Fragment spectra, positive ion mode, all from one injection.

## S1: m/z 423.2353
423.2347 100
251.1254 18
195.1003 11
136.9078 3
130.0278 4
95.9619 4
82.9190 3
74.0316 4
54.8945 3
Best ion formula, uncertain: C21H36NaO7+. Eluted at 6.2 min.

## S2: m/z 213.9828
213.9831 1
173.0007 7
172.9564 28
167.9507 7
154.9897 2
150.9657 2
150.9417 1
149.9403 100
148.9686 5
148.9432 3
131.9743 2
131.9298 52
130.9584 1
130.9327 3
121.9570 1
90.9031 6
Likely inorganic or metal-containing ion. Eluted at 6.3 min.

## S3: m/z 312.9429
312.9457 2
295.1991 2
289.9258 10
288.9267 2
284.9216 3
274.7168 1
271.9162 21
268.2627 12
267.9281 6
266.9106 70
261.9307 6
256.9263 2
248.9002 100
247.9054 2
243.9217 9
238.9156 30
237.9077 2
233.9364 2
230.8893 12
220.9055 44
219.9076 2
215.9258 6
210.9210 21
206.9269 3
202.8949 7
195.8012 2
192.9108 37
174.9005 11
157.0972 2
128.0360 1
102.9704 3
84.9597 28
Likely inorganic or metal-containing ion. Eluted at 6.3 min.

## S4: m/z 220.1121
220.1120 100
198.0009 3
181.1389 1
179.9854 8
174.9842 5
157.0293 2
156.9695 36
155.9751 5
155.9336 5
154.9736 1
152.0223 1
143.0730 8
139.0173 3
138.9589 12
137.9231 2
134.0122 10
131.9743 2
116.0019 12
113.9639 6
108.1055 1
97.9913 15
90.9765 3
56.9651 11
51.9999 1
Ion C16H14N+, likely [M+H]+ of C16H13N; structure open. Eluted at 6.3 min.

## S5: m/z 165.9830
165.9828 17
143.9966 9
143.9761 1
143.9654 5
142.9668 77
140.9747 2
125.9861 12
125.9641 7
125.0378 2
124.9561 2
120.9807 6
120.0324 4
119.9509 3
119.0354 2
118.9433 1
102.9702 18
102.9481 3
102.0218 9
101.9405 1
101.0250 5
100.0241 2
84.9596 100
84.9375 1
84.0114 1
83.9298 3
Likely inorganic or metal-containing ion. Eluted at 6.4 min.

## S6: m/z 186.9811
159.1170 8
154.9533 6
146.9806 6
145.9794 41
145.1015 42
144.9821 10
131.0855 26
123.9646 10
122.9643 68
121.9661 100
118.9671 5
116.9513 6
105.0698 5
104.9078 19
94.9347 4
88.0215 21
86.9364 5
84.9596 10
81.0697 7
Likely inorganic or metal-containing ion. Eluted at 6.5 min.

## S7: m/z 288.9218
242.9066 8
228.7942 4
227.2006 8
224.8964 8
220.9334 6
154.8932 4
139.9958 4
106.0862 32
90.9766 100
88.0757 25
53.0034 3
Likely inorganic or metal-containing ion. Eluted at 6.5 min.

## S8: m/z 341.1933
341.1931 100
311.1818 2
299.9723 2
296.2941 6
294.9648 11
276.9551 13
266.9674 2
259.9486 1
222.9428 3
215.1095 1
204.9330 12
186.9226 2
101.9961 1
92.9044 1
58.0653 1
Precursor loses CH2O to 311.1818. Formula: undetermined. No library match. Eluted at 6.6 min.

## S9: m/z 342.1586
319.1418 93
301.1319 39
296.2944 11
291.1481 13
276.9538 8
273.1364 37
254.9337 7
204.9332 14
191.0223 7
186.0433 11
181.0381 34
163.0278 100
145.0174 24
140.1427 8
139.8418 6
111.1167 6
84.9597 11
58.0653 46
Likely metal adduct ion. Eluted at 6.6 min.

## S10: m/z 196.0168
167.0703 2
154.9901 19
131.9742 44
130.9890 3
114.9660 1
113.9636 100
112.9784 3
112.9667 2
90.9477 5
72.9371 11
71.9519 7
Likely inorganic or metal-containing ion. Eluted at 6.6 min.

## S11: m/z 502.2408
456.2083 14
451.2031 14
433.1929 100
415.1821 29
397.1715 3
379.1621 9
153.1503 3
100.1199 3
Ranked ion formulas (unconfirmed): C20H41NO11P+, score 0.22. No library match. Eluted at 6.7 min.

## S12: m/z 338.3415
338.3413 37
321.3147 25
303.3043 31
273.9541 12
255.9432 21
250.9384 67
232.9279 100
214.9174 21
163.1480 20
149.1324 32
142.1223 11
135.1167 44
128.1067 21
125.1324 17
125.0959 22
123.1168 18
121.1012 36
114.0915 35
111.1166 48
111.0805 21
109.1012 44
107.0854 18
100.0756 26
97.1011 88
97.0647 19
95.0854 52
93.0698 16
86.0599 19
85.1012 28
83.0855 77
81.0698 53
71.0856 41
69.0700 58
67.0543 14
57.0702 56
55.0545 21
Tentatively the lipid FA 22:1 amide (C22H43NO, [M+H]+). Eluted at 6.7 min.
Annotated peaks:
  m/z 55.0545 C4H7+
  m/z 57.0702 C4H9+
  m/z 67.0543 C5H7+
  m/z 69.0700 C5H9+
  m/z 71.0856 C5H11+
  m/z 81.0698 C6H9+
  m/z 83.0855 C6H11+
  m/z 85.1012 C6H13+
  m/z 86.0599 C4H8NO+
  m/z 93.0698 C7H9+
  m/z 95.0854 C7H11+
  m/z 97.0647 C6H9O+
  m/z 97.1011 C7H13+
  m/z 100.0756 C5H10NO+
  m/z 107.0854 C8H11+
  m/z 109.1012 C8H13+
  m/z 111.0805 C7H11O+
  m/z 111.1166 C8H15+
  m/z 114.0915 C6H12NO+
  m/z 121.1012 C9H13+
  m/z 123.1168 C9H15+
  m/z 125.0959 C8H13O+
  m/z 125.1324 C9H17+
  m/z 128.1067 C7H14NO+
  m/z 135.1167 C10H15+
  m/z 142.1223 C8H16NO+ loss of C14H28
  m/z 149.1324 C11H17+ loss of C11H27NO
  m/z 163.1480 C12H19+ loss of C10H25NO
  m/z 303.3043 C22H39+ loss of H2O + NH3
  m/z 321.3147 C22H41O+ loss of NH3
  m/z 338.3413 precursor

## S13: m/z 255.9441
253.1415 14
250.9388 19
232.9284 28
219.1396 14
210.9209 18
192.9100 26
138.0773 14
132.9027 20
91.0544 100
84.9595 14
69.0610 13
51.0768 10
Formula: undetermined. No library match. Eluted at 6.8 min.

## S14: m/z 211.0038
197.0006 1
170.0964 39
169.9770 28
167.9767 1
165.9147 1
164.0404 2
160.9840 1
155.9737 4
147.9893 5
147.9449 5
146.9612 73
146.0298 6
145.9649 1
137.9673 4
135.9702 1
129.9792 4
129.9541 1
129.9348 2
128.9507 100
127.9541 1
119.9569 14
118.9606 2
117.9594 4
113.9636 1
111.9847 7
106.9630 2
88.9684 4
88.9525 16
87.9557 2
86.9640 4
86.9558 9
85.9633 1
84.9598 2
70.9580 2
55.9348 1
Likely inorganic or metal-containing ion. Eluted at 6.8 min.

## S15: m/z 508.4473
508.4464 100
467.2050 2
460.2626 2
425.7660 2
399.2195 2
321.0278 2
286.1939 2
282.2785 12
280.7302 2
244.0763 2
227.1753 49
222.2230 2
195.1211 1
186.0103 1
Ranked ion formulas (unconfirmed): C30H58N3O3+, score 0.18. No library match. Eluted at 6.8 min.

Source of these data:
Acquired on: Q Exactive
Run type: blank
Method: LC-MS/MS, Q Exactive, DDA
Dataset: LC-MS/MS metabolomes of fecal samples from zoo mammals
Tags: Feces
MassIVE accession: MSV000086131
